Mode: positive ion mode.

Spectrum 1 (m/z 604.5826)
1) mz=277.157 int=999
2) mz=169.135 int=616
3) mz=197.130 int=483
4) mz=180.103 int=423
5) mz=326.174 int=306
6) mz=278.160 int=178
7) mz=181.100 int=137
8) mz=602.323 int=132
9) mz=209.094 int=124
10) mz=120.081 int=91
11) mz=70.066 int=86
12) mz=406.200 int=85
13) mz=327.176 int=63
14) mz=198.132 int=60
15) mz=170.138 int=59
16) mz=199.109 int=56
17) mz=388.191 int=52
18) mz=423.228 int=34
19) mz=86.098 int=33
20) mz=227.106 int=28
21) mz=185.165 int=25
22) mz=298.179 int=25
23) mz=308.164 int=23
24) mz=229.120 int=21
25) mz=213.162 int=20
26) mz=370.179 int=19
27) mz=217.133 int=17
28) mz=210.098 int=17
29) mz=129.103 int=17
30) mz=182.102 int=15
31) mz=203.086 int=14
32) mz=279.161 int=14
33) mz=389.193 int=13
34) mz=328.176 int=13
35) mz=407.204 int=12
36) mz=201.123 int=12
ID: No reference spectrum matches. Formula: undetermined. Small ions: 169.135 C9H17N2O+. tR 219 s.

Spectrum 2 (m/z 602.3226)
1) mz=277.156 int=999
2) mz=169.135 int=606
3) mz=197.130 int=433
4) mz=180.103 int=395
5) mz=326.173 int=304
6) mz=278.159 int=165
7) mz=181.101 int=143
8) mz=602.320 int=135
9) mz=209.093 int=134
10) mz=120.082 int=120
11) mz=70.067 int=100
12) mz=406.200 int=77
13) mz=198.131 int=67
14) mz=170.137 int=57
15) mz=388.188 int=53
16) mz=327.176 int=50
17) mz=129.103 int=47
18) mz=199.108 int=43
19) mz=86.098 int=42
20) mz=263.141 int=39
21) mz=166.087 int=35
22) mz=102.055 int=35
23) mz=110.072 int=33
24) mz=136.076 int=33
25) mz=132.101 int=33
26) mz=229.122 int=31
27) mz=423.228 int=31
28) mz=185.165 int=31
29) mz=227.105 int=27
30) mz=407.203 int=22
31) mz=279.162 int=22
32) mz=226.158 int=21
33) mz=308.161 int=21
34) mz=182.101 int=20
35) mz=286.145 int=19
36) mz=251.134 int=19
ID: Best ion formula, uncertain: C30H44N5O8+. This scan alone may not settle the call. tR 219 s.
Peak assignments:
169.135 C9H17N2O+
180.103 C10H14NO2+
181.101 C14H13+
197.130 C10H17N2O2+
199.108 C9H15N2O3+
209.093 C10H13N2O3+
388.188 C20H26N3O5+
406.200 C25H28NO4+
602.320 C30H44N5O8+ (precursor)
Candidates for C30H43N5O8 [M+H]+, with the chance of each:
14% COC(=O)C(Cc1ccccc1)NC(=O)C1CCCN1C(=O)C(CCC(=O)O)NC(=O)C(NC(=O)C1CCCN1)C(C)C (in silico)
86% none of these

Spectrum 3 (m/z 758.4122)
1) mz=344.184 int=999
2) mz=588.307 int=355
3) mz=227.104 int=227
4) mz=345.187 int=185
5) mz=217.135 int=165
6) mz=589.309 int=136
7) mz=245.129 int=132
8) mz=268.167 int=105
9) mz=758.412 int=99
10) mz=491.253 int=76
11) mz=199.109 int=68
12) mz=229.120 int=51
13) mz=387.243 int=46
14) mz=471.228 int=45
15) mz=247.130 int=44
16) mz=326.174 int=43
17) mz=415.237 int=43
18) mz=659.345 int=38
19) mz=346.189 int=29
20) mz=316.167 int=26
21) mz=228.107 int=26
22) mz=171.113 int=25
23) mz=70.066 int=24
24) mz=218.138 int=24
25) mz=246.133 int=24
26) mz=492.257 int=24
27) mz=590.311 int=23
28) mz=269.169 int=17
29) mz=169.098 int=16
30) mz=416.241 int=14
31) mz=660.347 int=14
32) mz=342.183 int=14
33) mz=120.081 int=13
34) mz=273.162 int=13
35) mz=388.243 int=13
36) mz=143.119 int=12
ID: Likely formula C37H55N7O10 ([M+H]+, ion C37H56N7O10+). Likely class: Carboxylic acids and derivatives. tR 220 s.
Peak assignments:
199.109 C9H15N2O3+
217.135 C13H17N2O+
245.129 C14H17N2O2+
588.307 C34H42N3O6+
758.412 C37H56N7O10+ (precursor)
Candidates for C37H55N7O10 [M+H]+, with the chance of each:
22% CC(NC(=O)C(N)C(C)C)C(=O)N1CCCC1C(=O)NC(Cc1ccccc1)C(=O)N1CCCC1C(=O)NC(CCC(=O)O)C(=O)NC(C(=O)O)C(C)C (in silico)
78% none of these

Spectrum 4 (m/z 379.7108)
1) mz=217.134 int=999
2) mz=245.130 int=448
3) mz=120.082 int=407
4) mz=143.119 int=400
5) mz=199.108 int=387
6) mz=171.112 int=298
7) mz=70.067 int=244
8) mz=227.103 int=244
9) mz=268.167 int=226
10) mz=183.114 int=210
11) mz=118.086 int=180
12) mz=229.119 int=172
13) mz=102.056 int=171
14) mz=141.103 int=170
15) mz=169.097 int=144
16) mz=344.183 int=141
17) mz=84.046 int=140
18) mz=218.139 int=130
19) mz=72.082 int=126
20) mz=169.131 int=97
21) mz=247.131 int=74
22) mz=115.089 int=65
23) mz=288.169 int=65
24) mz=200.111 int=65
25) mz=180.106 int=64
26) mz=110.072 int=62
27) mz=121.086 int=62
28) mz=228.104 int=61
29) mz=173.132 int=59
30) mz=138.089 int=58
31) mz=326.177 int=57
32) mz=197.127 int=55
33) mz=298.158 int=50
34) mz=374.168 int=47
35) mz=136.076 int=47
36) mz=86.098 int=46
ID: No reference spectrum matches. Formula: undetermined. Small ions: 143.119 C7H15N2O+, 141.103 C7H13N2O+, 118.086 C5H12NO2+, 102.056 C4H8NO2+. tR 220 s.

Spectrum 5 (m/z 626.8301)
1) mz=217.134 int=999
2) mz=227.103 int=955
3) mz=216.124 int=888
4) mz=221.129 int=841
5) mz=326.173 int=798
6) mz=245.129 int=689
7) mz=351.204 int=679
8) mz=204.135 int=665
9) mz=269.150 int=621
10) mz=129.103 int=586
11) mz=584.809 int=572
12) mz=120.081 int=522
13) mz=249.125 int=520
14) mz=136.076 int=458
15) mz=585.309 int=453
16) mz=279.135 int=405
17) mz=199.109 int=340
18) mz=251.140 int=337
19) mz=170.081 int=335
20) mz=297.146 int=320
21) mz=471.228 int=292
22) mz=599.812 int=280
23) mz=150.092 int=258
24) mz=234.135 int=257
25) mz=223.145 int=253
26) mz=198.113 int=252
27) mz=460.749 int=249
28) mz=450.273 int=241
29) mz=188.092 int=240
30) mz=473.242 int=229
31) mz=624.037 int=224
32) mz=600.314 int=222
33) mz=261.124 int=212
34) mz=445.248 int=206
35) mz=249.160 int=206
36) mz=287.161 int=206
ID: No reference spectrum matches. Formula: undetermined. tR 221 s.

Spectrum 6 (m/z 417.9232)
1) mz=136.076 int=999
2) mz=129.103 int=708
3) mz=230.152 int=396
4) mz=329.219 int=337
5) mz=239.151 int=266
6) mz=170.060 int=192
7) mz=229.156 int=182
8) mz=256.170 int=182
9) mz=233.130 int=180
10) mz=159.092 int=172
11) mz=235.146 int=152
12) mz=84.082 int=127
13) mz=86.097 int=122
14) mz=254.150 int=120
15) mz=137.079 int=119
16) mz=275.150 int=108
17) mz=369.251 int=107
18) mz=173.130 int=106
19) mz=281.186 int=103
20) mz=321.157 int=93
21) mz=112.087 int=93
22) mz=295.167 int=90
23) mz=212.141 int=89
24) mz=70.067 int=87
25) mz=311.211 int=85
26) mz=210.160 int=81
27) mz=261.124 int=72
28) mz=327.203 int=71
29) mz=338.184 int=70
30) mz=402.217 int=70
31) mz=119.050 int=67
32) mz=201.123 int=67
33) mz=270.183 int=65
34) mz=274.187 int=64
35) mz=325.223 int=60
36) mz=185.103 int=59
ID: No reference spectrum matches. Formula: undetermined. Small ions: 86.097 C5H12N+, 84.082 C5H10N+. tR 221 s.

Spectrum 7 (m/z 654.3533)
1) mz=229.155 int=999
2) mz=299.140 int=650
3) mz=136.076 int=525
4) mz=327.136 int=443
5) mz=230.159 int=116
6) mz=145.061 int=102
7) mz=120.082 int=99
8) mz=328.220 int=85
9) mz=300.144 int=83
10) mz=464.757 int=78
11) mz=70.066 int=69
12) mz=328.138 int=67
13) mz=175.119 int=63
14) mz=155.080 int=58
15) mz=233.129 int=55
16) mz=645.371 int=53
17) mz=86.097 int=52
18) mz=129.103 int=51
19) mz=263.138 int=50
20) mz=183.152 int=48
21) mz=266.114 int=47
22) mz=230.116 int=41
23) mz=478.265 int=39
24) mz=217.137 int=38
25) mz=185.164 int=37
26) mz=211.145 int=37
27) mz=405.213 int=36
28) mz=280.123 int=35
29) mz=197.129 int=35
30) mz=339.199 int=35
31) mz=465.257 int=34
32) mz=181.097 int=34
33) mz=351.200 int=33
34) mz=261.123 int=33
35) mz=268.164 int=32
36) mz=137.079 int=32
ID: Likely formula C34H47N5O8 ([M+H]+, ion C34H48N5O8+). This scan alone may not settle the call. tR 222 s.
Peak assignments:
86.097 C5H12N+
136.076 C8H10NO+
145.061 C5H9N2O3+
175.119 C6H15N4O2+
229.155 C11H21N2O3+
233.129 C13H17N2O2+
263.138 C14H19N2O3+
266.114 C12H16N3O4+
299.140 C17H19N2O3+
327.136 C23H19O2+
Candidates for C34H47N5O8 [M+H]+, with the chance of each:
15% CC(C)CC(NC(=O)C1CCCN1C(=O)C(NC(=O)C(Cc1ccc(O)cc1)NC(=O)C(N)Cc1ccc(O)cc1)C(C)C)C(=O)O
85% none of these

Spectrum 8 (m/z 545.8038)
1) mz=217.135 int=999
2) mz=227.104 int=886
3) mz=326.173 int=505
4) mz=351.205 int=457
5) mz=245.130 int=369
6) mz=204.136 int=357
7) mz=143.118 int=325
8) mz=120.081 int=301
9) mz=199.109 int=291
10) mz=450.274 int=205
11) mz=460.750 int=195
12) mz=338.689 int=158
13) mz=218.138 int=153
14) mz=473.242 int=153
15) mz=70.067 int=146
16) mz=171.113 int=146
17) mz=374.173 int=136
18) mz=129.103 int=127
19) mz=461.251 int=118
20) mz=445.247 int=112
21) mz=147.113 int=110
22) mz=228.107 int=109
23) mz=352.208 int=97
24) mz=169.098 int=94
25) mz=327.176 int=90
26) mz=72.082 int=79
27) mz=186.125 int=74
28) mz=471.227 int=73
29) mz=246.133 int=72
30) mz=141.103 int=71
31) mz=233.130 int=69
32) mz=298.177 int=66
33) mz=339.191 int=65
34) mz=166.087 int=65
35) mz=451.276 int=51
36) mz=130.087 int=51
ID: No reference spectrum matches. Formula: undetermined. Small ions: 141.103 C7H13N2O+, 130.087 C6H12NO2+. tR 222 s.

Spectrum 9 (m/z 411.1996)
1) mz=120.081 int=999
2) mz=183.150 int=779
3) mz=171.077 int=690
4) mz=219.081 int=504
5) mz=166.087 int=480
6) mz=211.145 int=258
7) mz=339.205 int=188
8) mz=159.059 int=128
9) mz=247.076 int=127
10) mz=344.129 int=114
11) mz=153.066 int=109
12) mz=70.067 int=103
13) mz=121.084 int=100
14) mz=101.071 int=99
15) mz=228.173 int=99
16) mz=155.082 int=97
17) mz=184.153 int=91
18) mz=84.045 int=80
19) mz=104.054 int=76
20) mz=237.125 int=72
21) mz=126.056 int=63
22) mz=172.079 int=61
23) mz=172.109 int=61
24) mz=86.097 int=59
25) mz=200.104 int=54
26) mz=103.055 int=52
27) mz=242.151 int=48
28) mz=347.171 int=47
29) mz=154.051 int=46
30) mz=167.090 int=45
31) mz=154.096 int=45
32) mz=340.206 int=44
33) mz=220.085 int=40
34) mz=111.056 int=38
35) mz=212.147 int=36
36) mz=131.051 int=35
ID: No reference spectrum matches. Formula: undetermined. Small ions: 126.056 C6H8NO2+, 103.055 C8H7+, 101.071 C4H9N2O+, 86.097 C5H12N+, 84.045 C4H6NO+. tR 223 s.

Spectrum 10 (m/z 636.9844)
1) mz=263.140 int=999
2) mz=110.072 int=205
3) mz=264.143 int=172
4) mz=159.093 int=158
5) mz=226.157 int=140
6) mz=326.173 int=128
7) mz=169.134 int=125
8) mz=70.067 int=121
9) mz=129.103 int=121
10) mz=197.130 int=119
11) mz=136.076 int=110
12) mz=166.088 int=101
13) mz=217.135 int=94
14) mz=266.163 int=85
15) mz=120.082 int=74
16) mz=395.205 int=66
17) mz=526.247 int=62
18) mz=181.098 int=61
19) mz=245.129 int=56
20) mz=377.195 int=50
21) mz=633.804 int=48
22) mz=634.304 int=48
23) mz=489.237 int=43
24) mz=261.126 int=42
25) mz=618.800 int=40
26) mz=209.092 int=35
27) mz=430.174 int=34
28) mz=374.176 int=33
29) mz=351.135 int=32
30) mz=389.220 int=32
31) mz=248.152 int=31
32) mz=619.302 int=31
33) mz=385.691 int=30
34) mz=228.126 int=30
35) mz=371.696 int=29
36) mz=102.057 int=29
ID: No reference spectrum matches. Formula: undetermined. Small ions: 169.134 C9H17N2O+. tR 223 s.

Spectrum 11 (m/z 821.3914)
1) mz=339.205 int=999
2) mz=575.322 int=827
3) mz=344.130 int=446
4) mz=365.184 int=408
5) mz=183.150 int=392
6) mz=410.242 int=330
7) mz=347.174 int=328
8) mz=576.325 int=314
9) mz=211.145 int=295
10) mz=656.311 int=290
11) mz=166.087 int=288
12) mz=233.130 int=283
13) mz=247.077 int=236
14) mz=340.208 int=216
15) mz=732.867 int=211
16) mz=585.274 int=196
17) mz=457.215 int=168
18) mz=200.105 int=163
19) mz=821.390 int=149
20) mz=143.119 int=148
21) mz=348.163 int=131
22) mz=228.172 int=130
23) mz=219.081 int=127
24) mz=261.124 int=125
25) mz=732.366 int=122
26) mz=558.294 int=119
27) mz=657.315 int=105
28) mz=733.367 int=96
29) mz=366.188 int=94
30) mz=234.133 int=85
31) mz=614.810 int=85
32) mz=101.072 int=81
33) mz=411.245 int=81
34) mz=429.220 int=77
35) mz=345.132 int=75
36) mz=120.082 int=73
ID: Likely formula C37H56N8O11S ([M+H]+, ion C37H57N8O11S+). tR 223 s.
Peak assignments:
101.072 C4H9N2O+
143.119 C7H15N2O+
183.150 C10H19N2O+
732.366 C36H54N5O9S+ (CH3N3O2 lost)
821.390 C37H57N8O11S+ (precursor)
Candidates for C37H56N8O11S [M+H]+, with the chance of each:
21% CCC(C)C(NC(=O)C1CCCN1C(=O)C(CCSC)NC(=O)C(N)CC(=O)O)C(=O)NC(CCC(N)=O)C(=O)NC(C)C(=O)NC(Cc1ccccc1)C(=O)O
7% CCC(C)C(NC(=O)C1CCCN1C(=O)C(CC(=O)O)NC(=O)C(N)CCSC)C(=O)NC(CCC(N)=O)C(=O)NC(C)C(=O)NC(Cc1ccccc1)C(=O)O (in silico)
72% none of these

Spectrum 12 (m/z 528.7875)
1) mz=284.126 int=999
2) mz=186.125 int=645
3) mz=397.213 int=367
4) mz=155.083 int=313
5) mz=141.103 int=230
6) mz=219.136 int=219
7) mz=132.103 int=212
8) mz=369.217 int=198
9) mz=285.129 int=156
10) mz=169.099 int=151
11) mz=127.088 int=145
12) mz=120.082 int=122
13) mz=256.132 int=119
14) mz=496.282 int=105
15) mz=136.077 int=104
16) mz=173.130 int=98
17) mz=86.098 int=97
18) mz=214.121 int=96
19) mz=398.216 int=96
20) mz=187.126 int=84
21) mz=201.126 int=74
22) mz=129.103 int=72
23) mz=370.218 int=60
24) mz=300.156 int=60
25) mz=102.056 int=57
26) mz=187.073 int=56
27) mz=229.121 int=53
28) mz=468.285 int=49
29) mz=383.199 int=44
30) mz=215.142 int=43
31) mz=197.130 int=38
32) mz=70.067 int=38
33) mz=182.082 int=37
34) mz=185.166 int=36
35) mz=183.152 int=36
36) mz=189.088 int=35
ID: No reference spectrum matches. Formula: undetermined. Small ions: 141.103 C7H13N2O+, 132.103 C6H14NO2+. tR 225 s.

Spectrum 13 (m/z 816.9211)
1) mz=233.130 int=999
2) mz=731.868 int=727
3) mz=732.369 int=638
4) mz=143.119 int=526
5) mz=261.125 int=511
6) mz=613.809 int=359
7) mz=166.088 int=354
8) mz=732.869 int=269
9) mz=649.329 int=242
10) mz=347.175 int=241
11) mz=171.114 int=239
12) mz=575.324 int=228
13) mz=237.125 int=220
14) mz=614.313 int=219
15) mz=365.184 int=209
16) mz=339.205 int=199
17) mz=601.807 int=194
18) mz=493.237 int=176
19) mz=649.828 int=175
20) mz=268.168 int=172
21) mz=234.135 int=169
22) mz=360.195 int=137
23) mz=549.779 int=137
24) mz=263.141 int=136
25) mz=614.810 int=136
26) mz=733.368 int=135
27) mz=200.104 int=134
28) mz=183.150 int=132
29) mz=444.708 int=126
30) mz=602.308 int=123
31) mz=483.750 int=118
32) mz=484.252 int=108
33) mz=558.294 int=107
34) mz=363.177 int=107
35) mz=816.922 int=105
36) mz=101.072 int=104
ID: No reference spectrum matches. Formula: undetermined. Small ions: 143.119 C7H15N2O+, 101.072 C4H9N2O+. tR 225 s.

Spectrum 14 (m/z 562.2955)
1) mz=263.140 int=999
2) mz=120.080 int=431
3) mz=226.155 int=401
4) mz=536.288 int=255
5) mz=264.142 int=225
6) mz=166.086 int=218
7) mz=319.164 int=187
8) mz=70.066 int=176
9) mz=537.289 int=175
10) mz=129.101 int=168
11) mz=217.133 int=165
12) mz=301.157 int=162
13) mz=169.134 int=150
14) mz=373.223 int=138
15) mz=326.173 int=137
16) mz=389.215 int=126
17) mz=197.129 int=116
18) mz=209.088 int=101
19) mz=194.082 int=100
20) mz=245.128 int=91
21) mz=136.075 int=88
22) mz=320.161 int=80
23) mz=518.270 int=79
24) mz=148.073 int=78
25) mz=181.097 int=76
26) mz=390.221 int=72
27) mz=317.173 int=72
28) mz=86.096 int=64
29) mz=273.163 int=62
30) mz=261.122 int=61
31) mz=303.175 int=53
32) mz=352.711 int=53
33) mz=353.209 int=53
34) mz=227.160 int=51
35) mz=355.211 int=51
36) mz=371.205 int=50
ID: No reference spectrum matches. Formula: undetermined. Small ions: 169.134 C9H17N2O+, 86.096 C5H12N+, 70.066 C4H8N+. Commonly read as 70.066 (proline immonium), though other structures fit. tR 228 s.

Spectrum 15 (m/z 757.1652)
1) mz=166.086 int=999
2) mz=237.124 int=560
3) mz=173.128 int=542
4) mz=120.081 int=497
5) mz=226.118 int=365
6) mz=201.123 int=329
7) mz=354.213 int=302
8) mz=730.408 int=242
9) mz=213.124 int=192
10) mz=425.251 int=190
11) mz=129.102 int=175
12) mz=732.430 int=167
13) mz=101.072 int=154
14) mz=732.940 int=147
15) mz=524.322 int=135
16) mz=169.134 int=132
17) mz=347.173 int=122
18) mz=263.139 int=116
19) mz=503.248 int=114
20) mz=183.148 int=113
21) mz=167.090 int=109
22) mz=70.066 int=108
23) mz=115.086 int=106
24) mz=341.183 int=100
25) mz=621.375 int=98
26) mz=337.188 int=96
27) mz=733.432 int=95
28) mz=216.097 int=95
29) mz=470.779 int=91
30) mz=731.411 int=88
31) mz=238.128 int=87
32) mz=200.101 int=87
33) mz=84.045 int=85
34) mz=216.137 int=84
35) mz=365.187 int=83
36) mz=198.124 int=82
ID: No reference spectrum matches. Formula: undetermined. Small ions: 169.134 C9H17N2O+, 115.086 C5H11N2O+, 84.045 C4H6NO+, 70.066 C4H8N+. tR 228 s.

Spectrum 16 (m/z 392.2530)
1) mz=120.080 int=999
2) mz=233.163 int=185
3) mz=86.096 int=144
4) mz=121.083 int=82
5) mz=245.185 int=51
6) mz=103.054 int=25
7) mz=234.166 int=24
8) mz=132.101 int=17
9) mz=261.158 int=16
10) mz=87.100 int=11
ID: Tentatively Phe-Leu-Ile, CCC(C)C(NC(=O)C(CC(C)C)NC(=O)C(N)Cc1ccccc1)C(=O)O or a related isomer (C21H33N3O4, [M+H]+). tR 229 s.
Peak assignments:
86.096 C5H12N+
233.163 C14H21N2O+
245.185 C12H25N2O3+

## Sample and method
Sample origin: Mus musculus
Acquired on: impact
Sample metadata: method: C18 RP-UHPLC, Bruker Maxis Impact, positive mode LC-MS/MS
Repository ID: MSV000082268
